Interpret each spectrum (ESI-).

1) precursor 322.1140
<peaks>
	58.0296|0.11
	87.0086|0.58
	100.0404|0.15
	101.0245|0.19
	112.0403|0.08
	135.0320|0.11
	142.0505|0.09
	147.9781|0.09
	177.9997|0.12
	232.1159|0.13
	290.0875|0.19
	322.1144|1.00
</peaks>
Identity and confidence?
[M-H]- of C12H21NO9; best candidate, uncertain: COC1(C(=O)O)CC(O)C(NC(C)=O)C(C(O)C(O)CO)O1. Class: Organooxygen compounds. Retention 5.2 min. Collision energy 40.
Peak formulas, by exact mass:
  58.0296 C2H4NO-
  87.0086 C3H3O3-
  100.0404 C4H6NO2-
  101.0245 C4H5O3-
  112.0403 C5H6NO2-
  135.0320 C7H5NO2-•
  142.0505 C6H8NO3-
  177.9997 C4H4NO7-
  290.0875 C11H16NO8- loss of CH4O
  322.1144 C12H20NO9- (precursor)
Structure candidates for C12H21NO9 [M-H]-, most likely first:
  COC1(C(=O)O)CC(O)C(NC(C)=O)C(C(O)C(O)CO)O1: 60%
  COC(=O)C1(O)CC(O)C(NC(C)=O)C(C(O)C(O)CO)O1: 11%
  COC(CO)C(O)C1OC(O)(C(=O)O)CC(O)C1NC(C)=O: 3%
  none of these: 26%

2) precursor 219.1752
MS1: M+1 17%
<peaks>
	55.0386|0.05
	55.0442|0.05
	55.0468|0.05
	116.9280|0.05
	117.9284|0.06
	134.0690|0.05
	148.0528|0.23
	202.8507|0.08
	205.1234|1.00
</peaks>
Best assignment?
Ion formula probably C15H23O-. Some main peaks are unassigned, so the spectrum may be mixed. Retention 5.5 min. Collision energy 40.

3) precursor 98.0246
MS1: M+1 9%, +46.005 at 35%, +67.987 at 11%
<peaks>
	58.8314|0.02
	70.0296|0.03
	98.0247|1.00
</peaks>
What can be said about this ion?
The ion is C4H4NO2-. A better scan would help confirm this. Retention 5.4 min. Collision energy 40.
Peak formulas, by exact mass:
  70.0296 C3H4NO- loss of CO
  98.0247 C4H4NO2- (precursor)

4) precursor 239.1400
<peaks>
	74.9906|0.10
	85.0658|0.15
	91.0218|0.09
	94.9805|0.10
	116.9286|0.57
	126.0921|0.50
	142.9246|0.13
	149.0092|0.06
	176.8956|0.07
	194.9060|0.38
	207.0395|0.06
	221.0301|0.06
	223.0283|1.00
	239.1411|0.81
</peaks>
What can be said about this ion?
Fragments with one fitting formula: 126.0921 C7H12NO-, 85.0658 C5H9O-. The spectrum may be mixed. Retention 5.2 min. Collision energy 40.

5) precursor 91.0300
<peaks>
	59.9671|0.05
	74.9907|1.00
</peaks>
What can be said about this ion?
Ion formula probably C5H3N2-. This ion alone may not settle the call. Some main peaks are unassigned, so the spectrum may be mixed. The spectrum may be mixed. Retention 5.9 min. Collision energy 40.

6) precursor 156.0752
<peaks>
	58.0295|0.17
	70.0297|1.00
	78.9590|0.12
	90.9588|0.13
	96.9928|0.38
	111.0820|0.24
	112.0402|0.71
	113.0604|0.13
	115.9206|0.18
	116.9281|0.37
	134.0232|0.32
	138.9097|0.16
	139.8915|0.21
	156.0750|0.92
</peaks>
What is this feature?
Fragments with one fitting formula: 58.0295 C2H4NO-. Retention 5.2 min. Collision energy 40.

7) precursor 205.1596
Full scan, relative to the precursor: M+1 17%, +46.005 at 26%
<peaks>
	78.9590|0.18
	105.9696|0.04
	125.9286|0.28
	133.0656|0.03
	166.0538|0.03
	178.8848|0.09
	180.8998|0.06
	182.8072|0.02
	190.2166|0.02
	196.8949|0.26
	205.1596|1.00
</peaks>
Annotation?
Ion formula probably C14H21O-. The call may need more than this one scan. Retention 5.5 min. Collision energy 40.

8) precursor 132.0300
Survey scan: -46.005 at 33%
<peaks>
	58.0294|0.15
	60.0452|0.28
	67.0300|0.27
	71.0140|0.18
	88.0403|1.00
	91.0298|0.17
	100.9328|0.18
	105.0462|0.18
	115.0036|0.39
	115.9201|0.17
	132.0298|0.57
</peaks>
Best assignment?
The ion is C4H6NO4-. A better scan would help confirm this. Retention 5.9 min. Collision energy 40.
Peak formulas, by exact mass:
  58.0294 C2H4NO- loss of C2H2O3
  60.0452 C2H6NO- loss of C2O3
  71.0140 C3H3O2- loss of CH3NO2
  88.0403 C3H6NO2- loss of CO2
  115.0036 C4H3O4- loss of NH3
  132.0298 C4H6NO4- (precursor)

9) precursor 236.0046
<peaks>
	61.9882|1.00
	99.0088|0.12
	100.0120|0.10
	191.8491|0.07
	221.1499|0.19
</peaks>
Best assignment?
Ion formula probably C6H6NO9-. Retention 5.3 min. Collision energy 40.
Peak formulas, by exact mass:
  99.0088 C4H3O3-

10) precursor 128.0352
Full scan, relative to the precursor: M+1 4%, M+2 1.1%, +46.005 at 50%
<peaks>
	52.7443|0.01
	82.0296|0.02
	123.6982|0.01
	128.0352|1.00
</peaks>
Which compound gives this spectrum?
The ion is C5H6NO3-. A better scan would help confirm this. Retention 5.4 min. Collision energy 40.
Peak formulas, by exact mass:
  82.0296 C4H4NO- loss of CH2O2
  128.0352 C5H6NO3- (precursor)

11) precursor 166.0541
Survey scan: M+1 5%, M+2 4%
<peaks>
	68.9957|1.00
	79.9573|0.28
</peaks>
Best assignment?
Ion formula probably C5H12NO3S-. A better scan would help confirm this. Some main peaks are unassigned, so the spectrum may be mixed. Retention 5.4 min. Collision energy 40.

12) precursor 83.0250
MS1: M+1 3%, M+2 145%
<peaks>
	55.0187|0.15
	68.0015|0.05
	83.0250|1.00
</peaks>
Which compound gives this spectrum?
Ion C3H3N2O-, likely [M-H]- of C3H4N2O; structure open. Retention 5.5 min. Collision energy 40.

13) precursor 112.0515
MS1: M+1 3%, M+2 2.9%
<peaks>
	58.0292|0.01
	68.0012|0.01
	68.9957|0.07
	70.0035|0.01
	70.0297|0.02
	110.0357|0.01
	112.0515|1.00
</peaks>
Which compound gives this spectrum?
The ion is C4H6N3O-. Retention 5.2 min. Collision energy 40.

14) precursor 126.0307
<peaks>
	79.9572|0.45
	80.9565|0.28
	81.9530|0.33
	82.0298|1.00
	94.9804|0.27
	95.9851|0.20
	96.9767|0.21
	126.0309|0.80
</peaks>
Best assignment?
Ion formula probably C4H4N3O2-. Retention 5.2 min. Collision energy 40.

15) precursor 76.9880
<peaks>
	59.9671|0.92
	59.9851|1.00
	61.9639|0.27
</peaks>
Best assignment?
Ion formula probably CHO4-. The spectrum may be mixed. Retention 5.1 min. Collision energy 40.

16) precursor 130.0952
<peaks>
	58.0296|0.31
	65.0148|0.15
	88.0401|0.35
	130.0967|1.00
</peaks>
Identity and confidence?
Ion formula probably C7H13O2-. What was isolated is the M+1 isotope of that ion. The spectrum may be mixed. Retention 5.5 min. Collision energy 40.

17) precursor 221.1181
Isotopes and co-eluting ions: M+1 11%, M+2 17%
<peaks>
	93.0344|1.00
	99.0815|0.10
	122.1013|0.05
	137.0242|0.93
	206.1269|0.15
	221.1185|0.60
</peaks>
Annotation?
[M-H]- of C13H18O3; a weak lead is Hexyl salicylate, CCCCCCOC(=O)c1ccccc1O or something close to it. Class: Benzene and substituted derivatives. Retention 5.4 min. Collision energy 40.
Peak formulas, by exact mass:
  93.0344 C6H5O-
  99.0815 C6H11O-
  137.0242 C7H5O3- loss of C6H12
  221.1185 C13H17O3- (precursor)
Structure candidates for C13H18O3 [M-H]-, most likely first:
  Hexyl salicylate, CCCCCCOC(=O)c1ccccc1O: 39%
  none of these: 61%

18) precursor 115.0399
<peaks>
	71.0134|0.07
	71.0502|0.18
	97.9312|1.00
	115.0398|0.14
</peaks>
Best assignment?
Ion C5H7O3-, likely [M-H]- of C5H8O3; structure open. The spectrum may be mixed. Retention 5.7 min. Collision energy 40.

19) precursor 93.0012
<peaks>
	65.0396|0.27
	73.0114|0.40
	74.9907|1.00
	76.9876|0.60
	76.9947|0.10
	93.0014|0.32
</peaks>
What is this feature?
Neutral losses: H2O to 74.9907. The spectrum may be mixed. Retention 5.1 min. Collision energy 40.

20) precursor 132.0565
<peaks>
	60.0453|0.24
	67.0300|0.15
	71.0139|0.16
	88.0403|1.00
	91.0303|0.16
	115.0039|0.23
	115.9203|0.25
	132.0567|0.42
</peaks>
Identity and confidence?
Fragments with one fitting formula: 91.0303 C5H3N2-. The spectrum may be mixed. Retention 5.9 min. Collision energy 40.

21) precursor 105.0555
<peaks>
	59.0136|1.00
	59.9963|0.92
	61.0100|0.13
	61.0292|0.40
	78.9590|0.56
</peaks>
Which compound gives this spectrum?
[M-H]- of C4H10O3; a weak lead is Diethylene glycol, OCCOCCO or something close to it. Retention 5.4 min. Collision energy 40.

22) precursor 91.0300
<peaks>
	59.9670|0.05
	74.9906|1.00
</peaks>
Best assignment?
Ion formula probably C5H3N2-. This ion alone may not settle the call. Some main peaks are unassigned, so the spectrum may be mixed. The spectrum may be mixed. Retention 5.5 min. Collision energy 40.

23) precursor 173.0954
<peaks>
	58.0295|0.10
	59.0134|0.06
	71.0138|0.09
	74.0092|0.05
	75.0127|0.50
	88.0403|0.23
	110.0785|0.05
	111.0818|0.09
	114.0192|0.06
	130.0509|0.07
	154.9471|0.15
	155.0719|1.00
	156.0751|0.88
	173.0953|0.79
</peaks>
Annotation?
Fragments with one fitting formula: 111.0818 C7H11O-. Retention 5.2 min. Collision energy 40.

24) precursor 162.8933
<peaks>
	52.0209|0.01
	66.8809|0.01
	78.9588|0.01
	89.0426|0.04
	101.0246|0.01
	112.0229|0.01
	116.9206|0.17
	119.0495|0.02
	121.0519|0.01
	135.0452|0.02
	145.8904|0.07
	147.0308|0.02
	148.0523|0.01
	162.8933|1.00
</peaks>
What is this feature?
No annotation. Retention 5.6 min. Collision energy 40.

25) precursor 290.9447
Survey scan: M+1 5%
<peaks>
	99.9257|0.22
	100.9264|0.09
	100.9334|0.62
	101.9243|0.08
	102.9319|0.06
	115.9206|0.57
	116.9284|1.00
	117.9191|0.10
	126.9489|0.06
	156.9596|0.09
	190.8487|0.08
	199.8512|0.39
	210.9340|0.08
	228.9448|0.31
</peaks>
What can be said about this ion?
Reads as inorganic or metal-containing ion. Retention 5.6 min. Collision energy 40.

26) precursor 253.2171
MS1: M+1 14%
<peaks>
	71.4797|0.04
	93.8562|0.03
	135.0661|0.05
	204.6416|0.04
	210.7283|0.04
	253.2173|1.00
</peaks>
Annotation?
The ion is C16H29O2-. A better scan would help confirm this. Retention 5.6 min. Collision energy 40.

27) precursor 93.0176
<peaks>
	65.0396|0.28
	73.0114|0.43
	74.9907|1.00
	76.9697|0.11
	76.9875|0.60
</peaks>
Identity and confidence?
Neutral losses: HF to 73.0114. The spectrum may be mixed. Retention 5.6 min. Collision energy 40.

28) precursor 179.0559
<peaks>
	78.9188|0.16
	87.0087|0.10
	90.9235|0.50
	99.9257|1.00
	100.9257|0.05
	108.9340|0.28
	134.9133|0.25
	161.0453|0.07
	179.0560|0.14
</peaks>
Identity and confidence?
Ion C6H11O6-, likely [M-H]- of C6H12O6; structure open. The spectrum may be mixed. Retention 5.8 min. Collision energy 40.

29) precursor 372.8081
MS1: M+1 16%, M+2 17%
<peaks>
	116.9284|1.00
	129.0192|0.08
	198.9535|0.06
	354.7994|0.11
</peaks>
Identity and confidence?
Reads as inorganic or metal-containing ion. Retention 5.7 min. Collision energy 40.

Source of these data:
Acquired on: Thermo Q Exactive HF-X Orbitrap
Run type: pooled QC
Method: data-dependent MS/MS, negative mode
Sample: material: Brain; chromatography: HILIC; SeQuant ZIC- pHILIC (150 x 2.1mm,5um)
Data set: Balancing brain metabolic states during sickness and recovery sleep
